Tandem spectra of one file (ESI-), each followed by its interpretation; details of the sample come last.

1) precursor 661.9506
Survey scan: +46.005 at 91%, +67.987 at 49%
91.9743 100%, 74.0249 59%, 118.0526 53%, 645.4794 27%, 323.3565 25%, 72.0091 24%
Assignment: Not annotated. It comes off at 685 s. Collision energy 53.

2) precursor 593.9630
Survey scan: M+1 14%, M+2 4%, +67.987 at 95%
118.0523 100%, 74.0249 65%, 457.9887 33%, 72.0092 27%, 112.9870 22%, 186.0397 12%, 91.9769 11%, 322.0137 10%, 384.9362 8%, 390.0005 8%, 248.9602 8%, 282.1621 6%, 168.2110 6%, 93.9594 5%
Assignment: No annotation. It comes off at 682 s. Collision energy 53.

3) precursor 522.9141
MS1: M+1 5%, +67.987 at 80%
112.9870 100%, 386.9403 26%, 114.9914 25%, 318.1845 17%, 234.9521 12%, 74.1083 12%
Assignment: Reads as inorganic or metal-containing ion. It comes off at 689 s. Collision energy 53.

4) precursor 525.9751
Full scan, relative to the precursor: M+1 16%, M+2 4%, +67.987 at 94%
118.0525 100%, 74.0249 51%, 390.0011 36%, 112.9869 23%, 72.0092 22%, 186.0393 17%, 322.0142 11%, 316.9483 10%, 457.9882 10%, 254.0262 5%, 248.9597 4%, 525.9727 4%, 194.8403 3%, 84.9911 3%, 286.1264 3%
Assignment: Unassigned. It comes off at 679 s. Collision energy 53.

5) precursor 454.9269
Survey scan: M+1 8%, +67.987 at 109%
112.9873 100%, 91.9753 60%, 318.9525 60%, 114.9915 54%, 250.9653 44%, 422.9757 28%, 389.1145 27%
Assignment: Reads as inorganic or metal-containing ion. It comes off at 689 s. Collision energy 53.

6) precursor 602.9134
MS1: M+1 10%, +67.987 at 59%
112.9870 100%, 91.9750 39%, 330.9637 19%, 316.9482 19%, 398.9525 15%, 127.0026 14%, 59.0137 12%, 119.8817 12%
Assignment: Reads as inorganic or metal-containing ion. It comes off at 692 s. Collision energy 53.

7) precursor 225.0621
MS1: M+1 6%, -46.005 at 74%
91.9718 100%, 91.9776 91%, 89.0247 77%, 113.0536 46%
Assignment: Best ion formula, uncertain: C8H9N4O4-. Another ion of the same compound would help confirm this. Some main peaks are unassigned, so the spectrum may be mixed. It comes off at 682 s. Collision energy 53.

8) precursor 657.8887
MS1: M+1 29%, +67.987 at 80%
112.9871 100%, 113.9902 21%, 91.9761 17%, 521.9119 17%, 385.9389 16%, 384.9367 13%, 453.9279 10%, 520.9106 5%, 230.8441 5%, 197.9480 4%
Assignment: Reads as inorganic or metal-containing ion. It comes off at 682 s. Collision energy 53.

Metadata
Organism or sample type: Rattus norvegicus
Instrument: Thermo Q Exactive Orbitrap
Preparation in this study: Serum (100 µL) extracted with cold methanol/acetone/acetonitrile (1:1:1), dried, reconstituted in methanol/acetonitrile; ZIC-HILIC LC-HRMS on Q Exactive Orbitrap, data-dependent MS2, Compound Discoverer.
Time: 3 weeks treatment
Health: control (group housed)
Dose: 15 mg/kg/day
Treatment: fluoxetine
Material: serum
Title: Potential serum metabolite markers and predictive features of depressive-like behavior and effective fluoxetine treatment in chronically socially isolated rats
